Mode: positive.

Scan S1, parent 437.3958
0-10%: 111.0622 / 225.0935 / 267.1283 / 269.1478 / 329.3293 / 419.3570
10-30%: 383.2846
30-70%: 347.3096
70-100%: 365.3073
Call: Tentative composition C28H53O3+. This scan alone may not settle the call. RT = 2187 s

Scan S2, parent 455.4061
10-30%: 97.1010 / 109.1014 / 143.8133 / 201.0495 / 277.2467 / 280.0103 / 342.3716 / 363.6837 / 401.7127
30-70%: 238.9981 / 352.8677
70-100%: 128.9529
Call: Tentative composition C28H55O4+. RT = 2187 s

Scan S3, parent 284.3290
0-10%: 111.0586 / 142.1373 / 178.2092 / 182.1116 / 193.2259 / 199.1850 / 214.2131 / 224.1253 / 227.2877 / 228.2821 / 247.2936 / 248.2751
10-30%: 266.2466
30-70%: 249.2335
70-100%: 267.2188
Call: Tentative composition C19H42N+. Much of the strong signal is not assigned to this ion. RT = 2194 s

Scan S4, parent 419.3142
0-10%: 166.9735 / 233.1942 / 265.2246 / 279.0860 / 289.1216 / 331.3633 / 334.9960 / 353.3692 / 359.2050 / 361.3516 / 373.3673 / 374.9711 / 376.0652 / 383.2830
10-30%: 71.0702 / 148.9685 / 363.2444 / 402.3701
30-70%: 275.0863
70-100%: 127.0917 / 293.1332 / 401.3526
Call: Tentative composition C26H43O4+. This scan alone may not settle the call. Much of the strong signal is not assigned to this ion. RT = 2202 s

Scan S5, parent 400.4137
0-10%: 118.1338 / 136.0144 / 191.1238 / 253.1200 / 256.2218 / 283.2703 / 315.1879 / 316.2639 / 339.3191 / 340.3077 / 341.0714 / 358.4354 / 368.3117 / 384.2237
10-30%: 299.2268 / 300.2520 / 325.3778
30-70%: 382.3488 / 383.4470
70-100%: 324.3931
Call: Tentative composition C25H54NO2+. This scan alone may not settle the call. RT = 2203 s

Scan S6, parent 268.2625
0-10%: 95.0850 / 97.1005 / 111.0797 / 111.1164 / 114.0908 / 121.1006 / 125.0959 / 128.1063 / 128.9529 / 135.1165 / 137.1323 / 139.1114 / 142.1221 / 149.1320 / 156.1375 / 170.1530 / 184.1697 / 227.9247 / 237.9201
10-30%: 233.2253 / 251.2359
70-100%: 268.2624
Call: Likely the lipid FA 17:1 amide (C17H33NO, [M+H]+). RT = 2205 s.
Fragment ions: 268.2624 = precursor; 251.2359 = C17H31O+ (NH3 lost); 233.2253 = C17H29+ (H2O + NH3 lost); 184.1697 = C11H22NO+ (C6H12 lost); 170.1530 = C10H20NO+ (C7H14 lost); 156.1375 = C9H18NO+ (C8H16 lost); 142.1221 = C8H16NO+ (C9H18 lost); 139.1114 = C9H15O+ (C8H19N lost); 137.1323 = C10H17+ (C7H17NO lost); 135.1165 = C10H15+ (C7H19NO lost); 128.1063 = C7H14NO+ (C10H20 lost); 125.0959 = C8H13O+ (C9H21N lost); 121.1006 = C9H13+ (C8H21NO lost); 114.0908 = C6H12NO+ (C11H22 lost); 111.1164 = C8H15+ (C9H19NO lost); 111.0797 = C7H11O+ (C10H23N lost); 97.1005 = C7H13+ (C10H21NO lost); 95.0850 = C7H11+ (C10H23NO lost)

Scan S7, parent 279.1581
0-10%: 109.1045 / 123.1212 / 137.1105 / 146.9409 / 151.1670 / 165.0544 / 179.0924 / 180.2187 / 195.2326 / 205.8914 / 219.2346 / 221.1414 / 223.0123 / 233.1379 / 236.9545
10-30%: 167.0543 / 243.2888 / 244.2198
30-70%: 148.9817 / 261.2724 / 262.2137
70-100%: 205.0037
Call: Ion formula C16H23O4+; adduct and structure open. This scan alone may not settle the call. Much of the strong signal is not assigned to this ion. RT = 2209 s

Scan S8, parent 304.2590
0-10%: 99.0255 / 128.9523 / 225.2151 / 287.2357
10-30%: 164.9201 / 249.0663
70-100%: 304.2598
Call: Ion formula C18H35NNaO+; adduct and structure open. Another ion of the same compound would help confirm this. RT = 2214 s

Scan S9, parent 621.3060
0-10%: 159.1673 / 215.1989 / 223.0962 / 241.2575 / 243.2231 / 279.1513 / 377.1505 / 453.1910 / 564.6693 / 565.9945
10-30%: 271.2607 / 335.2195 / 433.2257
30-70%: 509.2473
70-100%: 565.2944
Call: Ion formula C33H51O7P2+; adduct and structure open. This scan alone may not settle the call. RT = 2216 s

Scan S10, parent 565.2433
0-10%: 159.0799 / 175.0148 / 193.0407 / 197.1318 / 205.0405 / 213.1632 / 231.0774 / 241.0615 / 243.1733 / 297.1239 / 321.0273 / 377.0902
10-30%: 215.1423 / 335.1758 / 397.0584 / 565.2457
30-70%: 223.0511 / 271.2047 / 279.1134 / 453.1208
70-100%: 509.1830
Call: Tentative composition C29H43O7P2+. RT = 2219 s.
Fragment ions: 565.2457 = precursor; 509.1830 = C25H35O7P2+ (C4H8 lost); 453.1208 = C21H27O7P2+ (C8H16 lost); 397.0584 = C17H19O7P2+ (C12H24 lost); 377.0902 = C15H23O7P2+ (C14H20 lost); 335.1758 = C19H28O3P+; 297.1239 = C15H22O4P+; 279.1134 = C15H20O3P+; 271.2047 = C19H27O+; 243.1733 = C17H23O+; 241.0615 = C11H14O4P+; 223.0511 = C11H12O3P+; 215.1423 = C15H19O+; 213.1632 = C16H21+; 159.0799 = C11H11O+

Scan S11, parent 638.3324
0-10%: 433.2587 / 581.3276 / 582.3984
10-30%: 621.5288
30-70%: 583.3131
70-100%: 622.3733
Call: Tentative composition C33H54NO7P2+. Another ion of the same compound would help confirm this. Much of the strong signal is not assigned to this ion. RT = 2221 s

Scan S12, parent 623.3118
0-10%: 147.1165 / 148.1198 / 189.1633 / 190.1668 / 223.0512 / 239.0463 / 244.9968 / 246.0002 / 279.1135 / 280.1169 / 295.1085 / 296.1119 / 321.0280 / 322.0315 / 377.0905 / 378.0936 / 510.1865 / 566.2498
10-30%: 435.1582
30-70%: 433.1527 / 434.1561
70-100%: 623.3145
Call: Tentative composition C33H51O7P2+. The selected precursor is its M+2 isotope peak. RT = 2221 s

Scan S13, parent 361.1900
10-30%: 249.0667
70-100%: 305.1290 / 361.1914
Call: Tentative composition C21H30O3P+. Likely class: Benzene and substituted derivatives. RT = 2223 s.
Candidates for C21H29O3P [M+H]+, with the chance of each: CC(C)(C)c1ccc(OP(C)(=O)Oc2ccc(C(C)(C)C)cc2)cc1 (19%); CC(C)(C)c1ccccc1OP(C)(=O)Oc1ccccc1C(C)(C)C (in silico) (3%); other (78%)
Fragment ions: 361.1914 = precursor; 305.1290 = C17H22O3P+ (C4H8 lost); 249.0667 = C13H14O3P+ (C8H16 lost)

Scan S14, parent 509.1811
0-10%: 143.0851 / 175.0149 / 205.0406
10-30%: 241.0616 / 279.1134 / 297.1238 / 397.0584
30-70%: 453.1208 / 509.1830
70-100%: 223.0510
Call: Likely metal adduct ion. RT = 2226 s

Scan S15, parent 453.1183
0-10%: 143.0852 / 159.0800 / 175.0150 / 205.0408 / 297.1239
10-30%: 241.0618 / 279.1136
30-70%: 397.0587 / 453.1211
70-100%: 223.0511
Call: Neutral losses: C4H8 to 397.0587. Candidate ion formulas, none certain: C21H27O7P2+ (score 0.16, explains 100%). RT = 2234 s

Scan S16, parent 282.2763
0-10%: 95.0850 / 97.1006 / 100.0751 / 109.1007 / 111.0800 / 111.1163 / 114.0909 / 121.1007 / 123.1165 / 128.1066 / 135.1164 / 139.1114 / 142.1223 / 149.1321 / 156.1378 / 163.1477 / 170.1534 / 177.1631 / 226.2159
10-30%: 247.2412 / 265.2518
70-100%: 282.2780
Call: A weak lead: FA 18:1 amide, C18H35NO, [M+H]+. RT = 2247 s.
Fragment ions: 282.2780 = precursor; 265.2518 = C18H33O+ (NH3 lost); 247.2412 = C18H31+ (H2O + NH3 lost); 226.2159 = C14H28NO+ (C4H8 lost); 170.1534 = C10H20NO+ (C8H16 lost); 156.1378 = C9H18NO+ (C9H18 lost); 149.1321 = C11H17+ (C7H19NO lost); 142.1223 = C8H16NO+ (C10H20 lost); 139.1114 = C9H15O+ (C9H21N lost); 135.1164 = C10H15+ (C8H21NO lost); 128.1066 = C7H14NO+ (C11H22 lost); 123.1165 = C9H15+ (C9H21NO lost); 121.1007 = C9H13+ (C9H23NO lost); 114.0909 = C6H12NO+ (C12H24 lost); 111.1163 = C8H15+ (C10H21NO lost); 111.0800 = C7H11O+ (C11H25N lost); 109.1007 = C8H13+ (C10H23NO lost); 100.0751 = C5H10NO+ (C13H26 lost); 97.1006 = C7H13+ (C11H23NO lost); 95.0850 = C7H11+ (C11H25NO lost)

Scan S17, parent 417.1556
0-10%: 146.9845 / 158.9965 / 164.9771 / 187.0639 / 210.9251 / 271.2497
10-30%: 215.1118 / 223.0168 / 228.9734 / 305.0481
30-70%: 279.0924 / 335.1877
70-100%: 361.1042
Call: Tentative composition C19H31O6P2+. This scan alone may not settle the call. Much of the strong signal is not assigned to this ion. RT = 2267 s

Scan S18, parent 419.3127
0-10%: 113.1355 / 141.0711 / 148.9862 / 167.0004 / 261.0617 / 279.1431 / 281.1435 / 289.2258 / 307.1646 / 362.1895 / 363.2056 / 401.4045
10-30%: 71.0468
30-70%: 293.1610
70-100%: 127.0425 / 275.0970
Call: Ion formula C26H43O4+; adduct and structure open. This scan alone may not settle the call. Much of the strong signal is not assigned to this ion. RT = 2269 s

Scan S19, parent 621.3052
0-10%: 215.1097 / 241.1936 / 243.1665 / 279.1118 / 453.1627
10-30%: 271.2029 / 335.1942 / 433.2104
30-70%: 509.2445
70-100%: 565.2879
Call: Ion formula C33H51O7P2+; adduct and structure open. This scan alone may not settle the call. RT = 2272 s

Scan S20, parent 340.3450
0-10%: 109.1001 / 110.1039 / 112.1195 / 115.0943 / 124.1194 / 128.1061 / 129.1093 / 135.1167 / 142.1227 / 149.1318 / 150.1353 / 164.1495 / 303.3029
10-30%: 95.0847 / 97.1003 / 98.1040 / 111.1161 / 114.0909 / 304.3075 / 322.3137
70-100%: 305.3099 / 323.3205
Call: Neutral losses: NH3 to 323.3205, H2O + NH3 to 305.3099. Small ions: 135.1167 C10H15+, 114.0909 C6H12NO+, 111.1161 C8H15+, 109.1001 C8H13+, 97.1003 C7H13+, 95.0847 C7H11+. RT = 2272 s

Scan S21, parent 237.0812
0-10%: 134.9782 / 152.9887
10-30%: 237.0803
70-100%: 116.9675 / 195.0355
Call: Reads as calcium adduct ion (CaC8H21O3S+). RT = 2275 s

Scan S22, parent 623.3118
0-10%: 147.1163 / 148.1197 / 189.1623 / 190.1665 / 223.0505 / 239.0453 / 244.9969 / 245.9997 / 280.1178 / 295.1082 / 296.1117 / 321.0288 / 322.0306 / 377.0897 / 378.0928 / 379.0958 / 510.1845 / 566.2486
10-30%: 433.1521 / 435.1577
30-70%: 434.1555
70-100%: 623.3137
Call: Tentative composition C33H51O7P2+. The selected precursor is its M+2 isotope peak. RT = 2281 s

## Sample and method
Sample origin: Homo sapiens
Acquired on: LTQ Orbitrap Velos
Study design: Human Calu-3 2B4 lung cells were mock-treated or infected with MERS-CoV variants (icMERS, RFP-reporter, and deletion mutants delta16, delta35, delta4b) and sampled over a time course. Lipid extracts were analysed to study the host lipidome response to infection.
Sample: treatment: MERS-CoV expressing RFP infection; method: lipidomics, positive mode; time: 18 hours; material: Calu-3 2B4 cells
Data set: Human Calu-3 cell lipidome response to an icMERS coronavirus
